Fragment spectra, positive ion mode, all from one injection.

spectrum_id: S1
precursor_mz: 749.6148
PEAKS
(747.196 3)|(732.584 4) "C41H83NO7P+ (NH3 lost)"|(608.554 12)|(607.557 3)|(606.545 7) "C38H72NO4+ (C3H14NO3P lost)"|(604.539 3)|(570.516 34)|(569.514 6)|(552.508 100)|(551.501 25) "C35H67O4+ (C6H19N2O3P lost)"|
(314.277 48)|(313.274 60) "C19H37O3+"|(185.076 8)|(184.073 55) "C5H15NO4P+"
Call: A weak lead: PC O-33:1, C41H82NO7P, [M+NH4]+. Retention 421 s.

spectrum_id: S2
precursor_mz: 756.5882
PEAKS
(756.589 100) "C43H83NO7P+ precursor"|(754.161 1)|(738.611 27)|(737.619 1)|(615.533 4) "C40H71O4+ (C3H12NO3P lost)"|(594.579 4) "C38H76NO3+ (C5H7O4P lost)"|(576.564 9)|(575.560 3)|(574.545 1)|(560.565 1)|
(558.553 3)|(557.552 1)|(556.537 1)|(504.344 1)|(264.258 1)|(263.258 2)|(262.254 3) "C18H32N+"|(184.073 15) "C5H15NO4P+"
Call: Best ion formula, uncertain: C43H83NO7P+. Retention 421 s.

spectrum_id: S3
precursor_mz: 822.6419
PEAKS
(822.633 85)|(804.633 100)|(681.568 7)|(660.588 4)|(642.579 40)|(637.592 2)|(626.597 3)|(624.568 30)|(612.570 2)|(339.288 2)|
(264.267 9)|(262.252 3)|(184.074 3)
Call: Neutral losses: H2O to 804.633, C6H12O6 to 642.579. Retention 422 s.

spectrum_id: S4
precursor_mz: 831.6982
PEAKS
(831.693 100) "C47H96N2O7P+ precursor"|(813.673 3)|(772.563 1)|(744.553 10)|(669.656 2) "C46H85O2+ (CH11N2O5P lost)"|(651.641 2)|(646.582 2)|(645.580 1)|(633.636 2) "C46H81+ (CH15N2O7P lost)"|(603.533 12)|
(467.363 3) "C23H52N2O5P+"|(184.073 17) "C5H15NO4P+"
Call: Best ion formula, uncertain: C47H96N2O7P+. Retention 422 s.

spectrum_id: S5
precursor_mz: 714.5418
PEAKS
(714.541 100) "C40H77NO7P+ precursor"|(712.267 2)|(696.532 6) "C40H75NO6P+ (H2O lost)"|(573.523 44) "C38H69O3+ (C2H8NO4P lost)"|(462.298 7) "C23H45NO6P+"|(450.296 2)|(448.285 2)|(390.276 23)|(376.261 50)|(339.289 83) "C21H39O3+"|
(325.274 39) "C20H37O3+"|(291.268 2)|(278.283 3)|(265.252 2)
Call: Best ion formula, uncertain: C40H77NO7P+. Retention 423 s.

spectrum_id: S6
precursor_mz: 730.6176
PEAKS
(730.617 44) "C42H84NO8+ precursor"|(712.602 3)|(568.565 100) "C36H74NO3+ (C6H10O5 lost)"|(550.555 64) "C36H72NO2+ (C6H12O6 lost)"|(532.544 4)|(302.305 3)|(284.294 10) "C18H38NO+"|(266.284 3)
Call: Probably HexCer 36:0;O2, C42H83NO8, as [M+H]+. Retention 423 s.

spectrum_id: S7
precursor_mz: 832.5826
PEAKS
(832.586 100) "C46H84NNaO8P+ precursor"|(829.884 1)|(811.609 1)|(774.603 10)|(773.508 12) "C43H75NaO8P+ (C3H9N lost)"|(745.557 3)|(744.553 1)|(670.675 1)|(653.564 1)|(652.655 1)|
(649.517 10)|(647.595 1)|(633.585 2)|(627.547 1)|(604.561 1) "C37H75NNaO3+"|(604.537 2)|(467.356 1)|(184.073 6)
Call: Likely formula C46H84NO8P ([M+Na]+, ion C46H84NNaO8P+). A better scan would help confirm this. Retention 424 s.

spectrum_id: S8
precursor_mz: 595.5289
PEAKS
(595.536 49) "C37H71O5+ precursor"|(577.579 7)|(577.516 100) "C37H69O4+ (H2O lost)"|(339.288 45) "C21H39O3+"|(313.270 40)|(283.260 2)|(266.275 2)|(264.274 3)|(257.243 3)|(239.237 5) "C16H31O+"
Call: Likely formula C37H70O5 ([M+H]+, ion C37H71O5+). Likely class: Glycerolipids. A better scan would help confirm this. Retention 431 s.

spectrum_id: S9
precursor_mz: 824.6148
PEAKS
(824.620 100) "C47H87NO8P+ precursor"|(807.667 1)|(807.643 1)|(806.651 6)|(789.628 1)|(662.605 14) "C42H80NO4+ (C5H7O4P lost)"|(644.594 12) "C42H78NO3+ (C5H9O5P lost)"|(626.583 2)|(264.268 1) "C18H34N+"|(184.072 11) "C5H15NO4P+"
Call: Best ion formula, uncertain: C47H87NO8P+. Retention 432 s.

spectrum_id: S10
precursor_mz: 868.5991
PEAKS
(868.602 100) "C48H87NO10P+ precursor"|(810.603 32) "C46H85NO8P+ (C2H2O2 lost)"|(683.594 96) "C45H79O4+ (C3H8NO6P lost)"|(397.364 5)|(184.073 3)
Call: Likely formula C48H86NO10P ([M+H]+, ion C48H87NO10P+). Likely class: Glycerophospholipids. Retention 432 s.

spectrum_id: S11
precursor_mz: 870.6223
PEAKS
(870.622 88) "C48H89NO10P+ precursor"|(812.613 10) "C46H87NO8P+ (C2H2O2 lost)"|(685.612 100) "C45H81O4+ (C3H8NO6P lost)"
Call: A weak lead: PS 42:3, C48H88NO10P, [M+H]+. Retention 432 s.

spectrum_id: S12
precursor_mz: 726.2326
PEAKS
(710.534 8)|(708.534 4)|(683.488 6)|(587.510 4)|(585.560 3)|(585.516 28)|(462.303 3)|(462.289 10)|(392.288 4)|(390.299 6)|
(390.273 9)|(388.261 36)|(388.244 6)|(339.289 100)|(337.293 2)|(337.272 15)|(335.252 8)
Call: Not annotated. Retention 441 s.

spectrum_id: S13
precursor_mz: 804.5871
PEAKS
(804.592 100) "C47H83NO7P+ precursor"|(802.029 1)|(786.580 1) "C47H81NO6P+ (H2O lost)"|(746.599 1)|(663.570 11) "C45H75O3+ (C2H8NO4P lost)"|(605.555 1)|(538.329 2) "C29H49NO6P+"|(418.310 1)|(417.338 2)|(416.293 1)|
(415.321 25) "C27H43O3+"|(390.278 12)|(389.304 2) "C25H41O3+"|(388.265 1)|(387.292 2)|(305.282 1)|(292.299 1)|(184.072 1)
Call: A weak lead: PE O-42:7, C47H82NO7P, [M+H]+. Retention 447 s.

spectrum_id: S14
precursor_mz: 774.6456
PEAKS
(756.628 2)|(633.572 8)|(612.591 100) "C38H78NO4+ (C6H10O5 lost)"|(605.551 3)|(594.582 61) "C38H76NO3+ (C6H12O6 lost)"|(576.571 4)|(284.294 2)|(184.073 22) "C9H12O4+•"
Call: Probably HexCer 38:0;O3, C44H87NO9, as [M+H]+. Retention 449 s.

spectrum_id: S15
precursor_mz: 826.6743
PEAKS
(826.676 95) "C48H92NO9+ precursor"|(809.669 12)|(808.665 32) "C48H90NO8+ (H2O lost)"|(791.652 13)|(767.499 4)|(685.606 2)|(664.623 100) "C42H82NO4+ (C6H10O5 lost)"|(646.614 66) "C42H80NO3+ (C6H12O6 lost)"|(629.606 4)|(628.600 14) "C42H78NO2+ (C6H14O7 lost)"|
(264.268 4) "C18H34N+"|(184.073 4)
Call: A weak lead: HexCer 42:2;O3, C48H91NO9, [M+H]+. Retention 456 s.

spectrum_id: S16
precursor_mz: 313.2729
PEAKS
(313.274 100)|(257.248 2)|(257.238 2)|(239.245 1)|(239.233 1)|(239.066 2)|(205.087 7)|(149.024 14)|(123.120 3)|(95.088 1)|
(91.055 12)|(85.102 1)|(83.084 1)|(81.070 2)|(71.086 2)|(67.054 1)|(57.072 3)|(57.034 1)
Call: Ion formula C19H37O3+; adduct and structure open. Retention 458 s.

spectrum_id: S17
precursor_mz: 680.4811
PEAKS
(680.478 16) "C42H67NO4P+ precursor"|(663.451 100) "C42H64O4P+ (NH3 lost)"|(607.390 34) "C38H56O4P+ (C4H11N lost)"|(551.328 24) "C34H48O4P+ (C8H19N lost)"|(495.265 18) "C30H40O4P+ (C12H27N lost)"|(439.201 4) "C26H32O4P+"
Call: Tentatively Tris(2,4-di-tert-butylphenyl)phosphate, CC(C)(C)c1ccc(OP(=O)(Oc2ccc(C(C)(C)C)cc2C(C)(C)C)Oc2ccc(C(C)(C)C)cc2C(C)(C)C)c(C(C)(C)C)c1 (C42H63O4P, [M+NH4]+). Likely class: Organic phosphoric acids and derivatives. Retention 459 s.
Candidates for C42H63O4P [M+NH4]+, with the chance of each: Tris(2,4-di-tert-butylphenyl)phosphate, CC(C)(C)c1ccc(OP(=O)(Oc2ccc(C(C)(C)C)cc2C(C)(C)C)Oc2ccc(C(C)(C)C)cc2C(C)(C)C)c(C(C)(C)C)c1 61% | tris(3,5-ditert-butylphenyl) phosphate, CC(C)(C)c1cc(OP(=O)(Oc2cc(C(C)(C)C)cc(C(C)(C)C)c2)Oc2cc(C(C)(C)C)cc(C(C)(C)C)c2)cc(C(C)(C)C)c1 4% | other 35%

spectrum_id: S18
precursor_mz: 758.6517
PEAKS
(740.631 4)|(617.578 3)|(596.596 100) "C38H78NO3+ (C6H10O5 lost)"|(578.585 57) "C38H76NO2+ (C6H12O6 lost)"|(302.306 2)|(284.293 3)|(266.282 2)|(184.072 17) "C9H12O4+•"
Call: Probably HexCer 38:0;O2, C44H87NO8, as [M+H]+. Retention 459 s.

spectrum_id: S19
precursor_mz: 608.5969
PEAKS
(608.589 26)|(591.343 3)|(590.588 100) "C39H76NO2+ (H2O lost)"|(572.587 11)|(572.565 4)|(552.339 13)|(503.438 3)|(496.272 24)|(379.285 7)|(353.308 9)|
(337.287 2)|(282.282 11)|(278.284 4) "C19H36N+"|(268.281 2)|(264.268 48) "C18H34N+"|(252.271 2)|(250.250 10)
Call: Likely formula C39H77NO3 ([M+H]+, ion C39H78NO3+). Likely class: Sphingolipids. Retention 461 s.

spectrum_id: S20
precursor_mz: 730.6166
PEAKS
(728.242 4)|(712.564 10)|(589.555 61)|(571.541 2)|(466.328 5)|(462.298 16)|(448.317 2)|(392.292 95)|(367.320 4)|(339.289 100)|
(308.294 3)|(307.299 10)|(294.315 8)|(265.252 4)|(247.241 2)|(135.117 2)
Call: Formula candidates: C42H84NO8+ 0.69. Top candidate: [M+H]+ of C42H83NO8. Under C42H84NO8+: main product ions: 589.555 C39H73O3+, 339.289 C21H39O3+, 307.299 C21H39O+, 294.315 C20H40N+, 265.252 C18H33O+. Retention 464 s.

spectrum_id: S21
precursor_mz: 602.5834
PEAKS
(602.585 100) "C40H76NO2+ precursor"|(385.331 1)|(356.353 1)|(264.268 29) "C18H34N+"
Call: A weak lead: Cer 40:2;O2, C40H77NO3, [M+H-H2O]+. Retention 466 s.

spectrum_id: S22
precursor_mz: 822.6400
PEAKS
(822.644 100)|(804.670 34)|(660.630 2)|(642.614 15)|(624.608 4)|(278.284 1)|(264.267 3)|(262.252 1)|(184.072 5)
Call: Ion formula C46H89NNaO9+; adduct and structure open. Another ion of the same compound would help confirm this. Retention 468 s.

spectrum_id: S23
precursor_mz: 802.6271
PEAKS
(784.655 38)|(640.622 100) "C40H82NO4+ (C5H7O4P lost)"|(622.610 67) "C40H80NO3+ (C5H9O5P lost)"|(621.597 3)|(604.595 11)|(603.589 3)|(356.351 2)|(284.292 2)|(266.282 2)|(264.266 2)|
(184.073 21) "C5H15NO4P+"
Call: Likely formula C45H88NO8P ([M+H]+, ion C45H89NO8P+). Retention 472 s.

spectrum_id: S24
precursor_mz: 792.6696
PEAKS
(792.668 100) "C48H90NO7+ precursor"|(790.138 2)|(630.617 9) "C42H80NO2+ (C6H10O5 lost)"|(614.621 5) "C42H80NO+ (C6H10O6 lost)"|(612.606 17) "C42H78NO+ (C6H12O6 lost)"|(600.606 3) "C41H78NO+ (C7H12O6 lost)"|(444.331 1) "C24H46NO6+"|(366.372 1)|(282.279 3) "C18H36NO+"|(264.268 16) "C18H34N+"|
(252.268 2) "C17H34N+"
Call: A weak lead: HexCer 42:2;O2, C48H91NO8, [M+H-H2O]+. Retention 476 s.

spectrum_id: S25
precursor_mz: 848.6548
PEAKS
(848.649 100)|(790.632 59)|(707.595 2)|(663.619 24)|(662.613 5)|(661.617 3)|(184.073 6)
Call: Best ion formula, uncertain: C50H91NO7P+. Another ion of the same compound would help confirm this. Retention 480 s.

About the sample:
Source: Mus musculus
Study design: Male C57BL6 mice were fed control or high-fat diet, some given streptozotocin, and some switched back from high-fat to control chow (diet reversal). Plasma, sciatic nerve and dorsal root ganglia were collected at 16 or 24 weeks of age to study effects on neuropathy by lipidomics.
Sample: material: sciatic nerve; strain: C57BL/6; treatment: high-fat diet, diet reversed to control; time: 24 weeks of age
Title: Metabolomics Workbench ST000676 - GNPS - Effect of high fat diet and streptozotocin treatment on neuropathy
